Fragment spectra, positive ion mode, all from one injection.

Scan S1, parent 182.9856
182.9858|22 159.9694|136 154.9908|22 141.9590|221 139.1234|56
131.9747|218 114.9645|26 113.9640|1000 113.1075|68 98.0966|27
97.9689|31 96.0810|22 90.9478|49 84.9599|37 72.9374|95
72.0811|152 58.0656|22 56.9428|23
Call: Reads as inorganic or metal-containing ion. RT = 4.1 min

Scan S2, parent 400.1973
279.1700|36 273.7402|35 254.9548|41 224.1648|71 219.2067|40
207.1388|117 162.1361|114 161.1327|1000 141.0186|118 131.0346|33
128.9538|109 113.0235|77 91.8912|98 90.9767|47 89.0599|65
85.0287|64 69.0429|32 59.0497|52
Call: [M+NH4]+ of C19H26O8; a weak lead is CC(C)Cc1ccc(C(C)C(=O)OC2OC(C(=O)O)C(O)C(O)C2O)cc1 or something close to it. Likely class: Organooxygen compounds. RT = 4.1 min.
Structure candidates for C19H26O8 [M+NH4]+, most likely first: CC(C)Cc1ccc(C(C)C(=O)OC2OC(C(=O)O)C(O)C(O)C2O)cc1, p=69%; something else, p=31%
Peaks: 59.0497 C3H7O+; 85.0287 C4H5O2+; 89.0599 C4H9O2+; 113.0235 C5H5O3+; 141.0186 C6H5O4+; 161.1327 C12H17+; 207.1388 C13H19O2+ (loss of C6H11NO6); 224.1648 C13H22NO2+ (loss of C6H8O6)

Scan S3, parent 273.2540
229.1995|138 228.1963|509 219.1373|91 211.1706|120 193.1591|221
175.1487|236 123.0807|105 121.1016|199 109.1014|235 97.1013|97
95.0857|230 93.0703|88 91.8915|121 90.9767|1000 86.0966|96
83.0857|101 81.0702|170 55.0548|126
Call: Precursor loses C2H7N to 228.1963. By mass alone: 109.1014 C8H13+, 97.1013 C7H13+, 95.0857 C7H11+, 86.0966 C5H12N+, 83.0857 C6H11+, 81.0702 C6H9+, 55.0548 C4H7+. No formula scored well. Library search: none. RT = 4.1 min

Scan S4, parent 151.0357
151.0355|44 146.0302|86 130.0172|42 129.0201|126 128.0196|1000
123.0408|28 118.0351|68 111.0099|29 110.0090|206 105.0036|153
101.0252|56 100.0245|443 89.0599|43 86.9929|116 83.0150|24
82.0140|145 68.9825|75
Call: Probably not a sample metabolite as such: magnesium adduct ion, MgC5H7N2O2+. RT = 4.1 min

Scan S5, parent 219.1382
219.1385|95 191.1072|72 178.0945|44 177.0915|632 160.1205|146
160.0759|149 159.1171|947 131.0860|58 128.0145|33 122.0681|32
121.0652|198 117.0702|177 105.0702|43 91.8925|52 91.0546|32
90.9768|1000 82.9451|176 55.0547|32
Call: Ion formula C14H19O2+; adduct and structure open. RT = 4.0 min.
Peaks: 105.0702 C8H9+ (loss of C6H10O2); 117.0702 C9H9+ (loss of C5H10O2); 121.0652 C8H9O+ (loss of C6H10O); 131.0860 C10H11+ (loss of C4H8O2); 159.1171 C12H15+ (loss of C2H4O2); 177.0915 C11H13O2+ (loss of C3H6); 191.1072 C12H15O2+ (loss of C2H4); 219.1385 C14H19O2+ (precursor)

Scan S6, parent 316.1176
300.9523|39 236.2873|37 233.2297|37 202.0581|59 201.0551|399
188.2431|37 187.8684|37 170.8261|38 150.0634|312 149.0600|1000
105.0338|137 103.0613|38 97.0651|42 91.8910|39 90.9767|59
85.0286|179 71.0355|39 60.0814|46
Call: Ion formula probably C17H18NO5+. This scan alone may not settle the call. RT = 4.1 min.
Peaks: 60.0814 C3H10N+; 85.0286 C4H5O2+; 97.0651 C6H9O+; 105.0338 C7H5O+; 149.0600 C9H9O2+ (loss of C8H9NO3); 201.0551 C12H9O3+ (loss of C5H9NO2)

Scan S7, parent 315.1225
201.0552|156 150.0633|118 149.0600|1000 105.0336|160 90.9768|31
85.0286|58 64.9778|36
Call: Tentatively Diethylene glycol dibenzoate, O=C(OCCOCCOC(=O)c1ccccc1)c1ccccc1 (C18H18O5, [M+H]+). RT = 4.1 min.
Structure candidates for C18H18O5 [M+H]+, most likely first: Diethylene glycol dibenzoate, O=C(OCCOCCOC(=O)c1ccccc1)c1ccccc1, p=67%; something else, p=33%
Peaks: 85.0286 C4H5O2+; 105.0336 C7H5O+; 149.0600 C9H9O2+ (loss of C9H10O3); 201.0552 C12H9O3+ (loss of C6H10O2)

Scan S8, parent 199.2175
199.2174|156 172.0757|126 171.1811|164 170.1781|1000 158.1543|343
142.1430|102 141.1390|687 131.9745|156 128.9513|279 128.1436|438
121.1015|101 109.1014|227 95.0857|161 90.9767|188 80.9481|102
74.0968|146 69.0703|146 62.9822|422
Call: By mass alone: 141.1390 C8H17N2+, 128.1436 C8H18N+, 74.0968 C4H12N+, 69.0703 C5H9+. Formula candidates: C12H27N2+ 0.22. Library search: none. RT = 4.2 min

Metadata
Source: Homo sapiens
Acquired on: Q Exactive
Material: serum
Data set: U19 T1000 Serum Untargeted Metabolomics
